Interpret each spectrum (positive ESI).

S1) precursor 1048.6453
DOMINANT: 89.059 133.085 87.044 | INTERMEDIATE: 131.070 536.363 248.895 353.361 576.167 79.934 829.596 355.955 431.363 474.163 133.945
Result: By mass alone: 133.085 C6H13O3+, 131.070 C6H11O3+, 89.059 C4H9O2+, 87.044 C4H7O2+. Retention 9.5 min.

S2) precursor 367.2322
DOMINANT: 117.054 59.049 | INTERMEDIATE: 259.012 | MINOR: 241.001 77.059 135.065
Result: Likely formula C17H34O8 ([M+H]+, ion C17H35O8+). Estimated probability 0.78. Retention 9.4 min.
Annotated peaks: m/z 59.049 C3H7O+; m/z 77.059 C3H9O2+; m/z 117.054 C5H9O3+

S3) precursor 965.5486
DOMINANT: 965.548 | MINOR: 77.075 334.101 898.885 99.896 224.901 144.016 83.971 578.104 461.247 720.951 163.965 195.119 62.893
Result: The ion is C42H86NaO22+. Another ion of the same compound would help confirm this. Retention 9.1 min.

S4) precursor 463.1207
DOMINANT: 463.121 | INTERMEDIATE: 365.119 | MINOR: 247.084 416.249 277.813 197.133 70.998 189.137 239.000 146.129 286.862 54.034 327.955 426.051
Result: The ion is C20H24NaO11+. Another ion of the same compound would help confirm this. Retention 10.1 min.

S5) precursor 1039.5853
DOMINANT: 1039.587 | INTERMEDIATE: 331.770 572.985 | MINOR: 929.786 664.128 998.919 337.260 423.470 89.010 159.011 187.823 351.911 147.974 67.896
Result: Tentative composition C45H92NaO24+. Another ion of the same compound would help confirm this. Retention 8.9 min.

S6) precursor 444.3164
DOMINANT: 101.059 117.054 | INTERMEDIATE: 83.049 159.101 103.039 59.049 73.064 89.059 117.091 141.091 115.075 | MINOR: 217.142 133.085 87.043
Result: Likely formula C20H42O9 ([M+NH4]+, ion C20H46NO9+). Class: Organooxygen compounds. Estimated probability 0.84. Retention 9.8 min.
Annotated peaks: m/z 59.049 C3H7O+; m/z 73.064 C4H9O+; m/z 83.049 C5H7O+; m/z 89.059 C4H9O2+; m/z 101.059 C5H9O2+; m/z 103.039 C4H7O3+; m/z 115.075 C6H11O2+; m/z 117.054 C5H9O3+; m/z 117.091 C6H13O2+; m/z 141.091 C8H13O2+; m/z 159.101 C8H15O3+; m/z 217.142 C11H21O4+

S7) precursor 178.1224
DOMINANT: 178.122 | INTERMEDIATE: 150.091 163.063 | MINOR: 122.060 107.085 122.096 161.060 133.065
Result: Likely formula C11H15NO ([M+H]+, ion C11H16NO+). Estimated probability 0.84. Retention 9.4 min.
Annotated peaks: m/z 107.085 C8H11+ (loss of C3H5NO); m/z 122.060 C7H8NO+ (loss of C4H8); m/z 122.096 C8H12N+ (loss of C3H4O); m/z 150.091 C9H12NO+ (loss of C2H4); m/z 178.122 C11H16NO+ (precursor)

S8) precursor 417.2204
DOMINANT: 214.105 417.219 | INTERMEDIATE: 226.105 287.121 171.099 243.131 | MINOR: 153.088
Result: Tentative composition C17H34N2NaO8+. Estimated probability 0.61. Retention 10.8 min.
Annotated peaks: m/z 171.099 C7H16NaO3+; m/z 214.105 C8H17NNaO4+; m/z 226.105 C9H17NNaO4+ (loss of C8H17NO4); m/z 243.131 C9H20N2NaO4+ (loss of C8H14O4); m/z 287.121 C10H20N2NaO6+ (loss of C7H14O2); m/z 417.219 C17H34N2NaO8+ (precursor)

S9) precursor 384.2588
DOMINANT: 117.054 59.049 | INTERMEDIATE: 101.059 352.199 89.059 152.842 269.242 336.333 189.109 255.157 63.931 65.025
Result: Likely formula C17H34O8 ([M+NH4]+, ion C17H38NO8+). Estimated probability 0.82. Retention 9.3 min.
Structure candidates for C17H34O8 [M+NH4]+, most likely first: CCCCOCCOCCOCCOCCOCCOCC(=O)OC (0.14); something else (0.86)
Annotated peaks: m/z 59.049 C3H7O+; m/z 89.059 C4H9O2+; m/z 101.059 C5H9O2+; m/z 117.054 C5H9O3+

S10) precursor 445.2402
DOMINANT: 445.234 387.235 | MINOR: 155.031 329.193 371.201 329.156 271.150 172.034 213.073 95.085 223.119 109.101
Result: Candidate ion formulas, none certain: C20H38NaO9+ 0.58. The first would be C20H38O9 as [M+Na]+. If C20H38NaO9+: assigned ions: 387.235 C18H36NaO7+, 329.193 C15H30NaO6+, 329.156 C14H26NaO7+, 271.150 C12H24NaO5+, 155.031 C5H8NaO4+. Retention 11.0 min.

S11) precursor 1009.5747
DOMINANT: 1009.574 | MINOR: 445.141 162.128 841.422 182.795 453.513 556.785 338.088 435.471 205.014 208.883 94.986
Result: Tentative composition C44H90NaO23+. Another ion of the same compound would help confirm this. Retention 9.3 min.

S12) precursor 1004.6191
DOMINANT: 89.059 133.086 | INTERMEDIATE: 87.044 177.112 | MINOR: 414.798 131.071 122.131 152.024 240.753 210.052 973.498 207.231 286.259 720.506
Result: Likely OCCOCCOCCOCCOCCOCCOCCOCCOCCOCCOCCOCCOCCOCCOCCOCCOCCOCCOCCOCCOCCOCCO (C44H90O23, [M+NH4]+). Class: Organooxygen compounds. Estimated probability 0.73. Retention 9.3 min.
Structure candidates for C44H90O23 [M+NH4]+, most likely first: OCCOCCOCCOCCOCCOCCOCCOCCOCCOCCOCCOCCOCCOCCOCCOCCOCCOCCOCCOCCOCCOCCO (0.73); something else (0.27)
Annotated peaks: m/z 87.044 C4H7O2+; m/z 89.059 C4H9O2+; m/z 133.086 C6H13O3+; m/z 177.112 C8H17O4+

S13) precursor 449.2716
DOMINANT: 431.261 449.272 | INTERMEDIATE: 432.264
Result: Likely formula C20H42O9 ([M+Na]+, ion C20H42NaO9+). Another ion of the same compound would help confirm this. Estimated probability 0.79. Retention 9.8 min.
Annotated peaks: m/z 431.261 C20H40NaO8+ (loss of H2O); m/z 449.272 C20H42NaO9+ (precursor)

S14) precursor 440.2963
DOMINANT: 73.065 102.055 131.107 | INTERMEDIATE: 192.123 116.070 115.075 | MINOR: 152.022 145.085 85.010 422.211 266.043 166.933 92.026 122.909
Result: By mass alone: 131.107 C7H15O2+, 116.070 C5H10NO2+, 115.075 C6H11O2+, 102.055 C4H8NO2+, 73.065 C4H9O+. Retention 10.6 min.

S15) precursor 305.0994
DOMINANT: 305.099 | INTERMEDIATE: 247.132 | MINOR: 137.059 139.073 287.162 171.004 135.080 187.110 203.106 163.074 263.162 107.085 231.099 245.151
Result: Tentative composition C14H18NaO6+. This scan alone may not settle the call. Retention 9.5 min.

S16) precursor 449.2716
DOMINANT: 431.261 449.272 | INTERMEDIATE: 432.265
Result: Likely formula C20H42O9 ([M+Na]+, ion C20H42NaO9+). Class: Organooxygen compounds. Another ion of the same compound would help confirm this. Estimated probability 0.79. Retention 9.7 min.
Annotated peaks: m/z 431.261 C20H40NaO8+ (loss of H2O); m/z 449.272 C20H42NaO9+ (precursor)

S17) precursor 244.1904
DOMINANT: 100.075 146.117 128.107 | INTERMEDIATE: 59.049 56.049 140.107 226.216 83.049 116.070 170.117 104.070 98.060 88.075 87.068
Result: Tentatively CC(C)(O)CON1C(C)(C)CC(=O)CC1(C)C (C13H25NO3, [M+H]+). Estimated probability 0.59. Retention 9.9 min.
Structure candidates for C13H25NO3 [M+H]+, most likely first: CC(C)(O)CON1C(C)(C)CC(=O)CC1(C)C (0.59); CC(C)(O)CON1CCC(=O)C(C)(C)C1(C)C (0.07); something else (0.34)
Annotated peaks: m/z 56.049 C3H6N+ (loss of C10H20O3); m/z 59.049 C3H7O+ (loss of C10H19NO2); m/z 83.049 C5H7O+ (loss of C8H19NO2); m/z 88.075 C4H10NO+ (loss of C9H16O2); m/z 98.060 C5H8NO+ (loss of C8H18O2); m/z 100.075 C5H10NO+ (loss of C8H16O2); m/z 104.070 C4H10NO2+ (loss of C9H16O); m/z 116.070 C5H10NO2+ (loss of C8H16O); m/z 128.107 C7H14NO+ (loss of C6H12O2); m/z 140.107 C8H14NO+ (loss of C5H12O2); m/z 146.117 C7H16NO2+ (loss of C6H10O); m/z 170.117 C9H16NO2+ (loss of C4H10O)

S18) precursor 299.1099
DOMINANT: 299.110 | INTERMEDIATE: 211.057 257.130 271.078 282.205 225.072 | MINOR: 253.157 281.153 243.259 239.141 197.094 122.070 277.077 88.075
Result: Tentatively Triethyl citrate, CCOC(=O)CC(O)(CC(=O)OCC)C(=O)OCC (C12H20O7, [M+Na]+). Retention 10.3 min.

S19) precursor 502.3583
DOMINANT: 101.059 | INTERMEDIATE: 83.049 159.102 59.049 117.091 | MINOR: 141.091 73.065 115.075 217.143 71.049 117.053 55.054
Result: Tentative composition C23H52NO10+. Estimated probability 0.72. Retention 11.1 min.
Annotated peaks: m/z 59.049 C3H7O+; m/z 73.065 C4H9O+; m/z 83.049 C5H7O+; m/z 101.059 C5H9O2+; m/z 115.075 C6H11O2+; m/z 117.091 C6H13O2+; m/z 141.091 C8H13O2+; m/z 159.102 C8H15O3+

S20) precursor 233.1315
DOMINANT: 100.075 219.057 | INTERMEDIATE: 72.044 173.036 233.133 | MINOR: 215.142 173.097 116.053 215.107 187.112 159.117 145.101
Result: By mass alone: 100.075 C5H10NO+, 72.044 C3H6NO+. Retention 11.1 min.

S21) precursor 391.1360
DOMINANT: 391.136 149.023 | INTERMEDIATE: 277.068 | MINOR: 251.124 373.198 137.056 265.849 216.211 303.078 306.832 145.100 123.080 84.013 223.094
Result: Likely formula C18H24O8 ([M+Na]+, ion C18H24NaO8+). Estimated probability 0.71. Retention 10.6 min.
Annotated peaks: m/z 137.056 C6H10NaO2+; m/z 149.023 C8H5O3+; m/z 277.068 C12H14NaO6+ (loss of C6H10O2); m/z 391.136 C18H24NaO8+ (precursor)

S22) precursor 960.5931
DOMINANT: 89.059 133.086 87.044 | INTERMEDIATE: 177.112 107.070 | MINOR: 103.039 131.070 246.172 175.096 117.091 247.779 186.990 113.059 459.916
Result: Likely OCCOCCOCCOCCOCCOCCOCCOCCOCCOCCOCCOCCOCCOCCOCCOCCOCCOCCOCCOCCOCCO (C42H86O22, [M+NH4]+). Class: Organooxygen compounds. Estimated probability 0.76. Retention 9.1 min.
Structure candidates for C42H86O22 [M+NH4]+, most likely first: OCCOCCOCCOCCOCCOCCOCCOCCOCCOCCOCCOCCOCCOCCOCCOCCOCCOCCOCCOCCOCCO (0.76); something else (0.24)
Annotated peaks: m/z 87.044 C4H7O2+; m/z 89.059 C4H9O2+; m/z 103.039 C4H7O3+; m/z 107.070 C4H11O3+; m/z 133.086 C6H13O3+; m/z 177.112 C8H17O4+

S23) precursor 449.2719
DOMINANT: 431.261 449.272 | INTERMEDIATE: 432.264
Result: Likely formula C20H42O9 ([M+Na]+, ion C20H42NaO9+). Another ion of the same compound would help confirm this. Estimated probability 0.79. Retention 9.7 min.
Annotated peaks: m/z 431.261 C20H40NaO8+ (loss of H2O); m/z 449.272 C20H42NaO9+ (precursor)

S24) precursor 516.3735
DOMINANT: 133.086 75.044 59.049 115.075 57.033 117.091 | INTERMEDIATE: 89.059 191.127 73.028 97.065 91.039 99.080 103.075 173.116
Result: Likely formula C24H50O10 ([M+NH4]+, ion C24H54NO10+). Estimated probability 0.86. Retention 10.9 min.
Annotated peaks: m/z 57.033 C3H5O+; m/z 59.049 C3H7O+; m/z 73.028 C3H5O2+; m/z 75.044 C3H7O2+; m/z 89.059 C4H9O2+; m/z 91.039 C3H7O3+; m/z 97.065 C6H9O+; m/z 99.080 C6H11O+; m/z 103.075 C5H11O2+; m/z 115.075 C6H11O2+; m/z 117.091 C6H13O2+; m/z 133.086 C6H13O3+; m/z 173.116 C9H17O3+; m/z 191.127 C9H19O4+

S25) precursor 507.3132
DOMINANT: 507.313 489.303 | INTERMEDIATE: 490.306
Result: Tentative composition C23H48NaO10+. Another ion of the same compound would help confirm this. Estimated probability 0.70. Retention 11.1 min.
Annotated peaks: m/z 489.303 C23H46NaO9+ (loss of H2O); m/z 507.313 C23H48NaO10+ (precursor)

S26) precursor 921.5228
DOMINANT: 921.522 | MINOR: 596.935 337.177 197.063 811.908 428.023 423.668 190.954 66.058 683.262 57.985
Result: Tentative composition C40H82NaO21+. Another ion of the same compound would help confirm this. Retention 9.0 min.

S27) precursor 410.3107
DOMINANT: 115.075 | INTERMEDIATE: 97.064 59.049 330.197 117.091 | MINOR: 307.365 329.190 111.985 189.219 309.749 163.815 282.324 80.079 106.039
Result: Candidate ion formulas, none certain: C20H44NO7+ 0.68. The first would be C20H40O7 as [M+NH4]+. If C20H44NO7+: main product ions: 117.091 C6H13O2+, 115.075 C6H11O2+, 97.064 C6H9O+, 59.049 C3H7O+. Retention 10.3 min.

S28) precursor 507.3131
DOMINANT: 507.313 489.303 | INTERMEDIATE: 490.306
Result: Tentative composition C23H48NaO10+. Another ion of the same compound would help confirm this. Estimated probability 0.70. Retention 11.1 min.
Annotated peaks: m/z 489.303 C23H46NaO9+ (loss of H2O); m/z 507.313 C23H48NaO10+ (precursor)

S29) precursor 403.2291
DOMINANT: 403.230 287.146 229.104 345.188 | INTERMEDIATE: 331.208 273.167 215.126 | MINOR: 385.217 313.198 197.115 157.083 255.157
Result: Likely formula C18H36O8 ([M+Na]+, ion C18H36NaO8+). Estimated probability 0.84. Retention 10.0 min.
Annotated peaks: m/z 215.126 C9H20NaO4+ (loss of C9H16O4); m/z 229.104 C9H18NaO5+ (loss of C9H18O3); m/z 273.167 C12H26NaO5+ (loss of C6H10O3); m/z 287.146 C12H24NaO6+ (loss of C6H12O2); m/z 331.208 C15H32NaO6+ (loss of C3H4O2); m/z 345.188 C15H30NaO7+ (loss of C3H6O); m/z 403.230 C18H36NaO8+ (precursor)

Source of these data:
Source given for the study: environmental samples
Acquired on: Q Exactive
Preparation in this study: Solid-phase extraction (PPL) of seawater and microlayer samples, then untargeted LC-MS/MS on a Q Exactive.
Material: filter
Extract: solid-phase extraction (PPL)
Setting: seaspray mesocosm
Data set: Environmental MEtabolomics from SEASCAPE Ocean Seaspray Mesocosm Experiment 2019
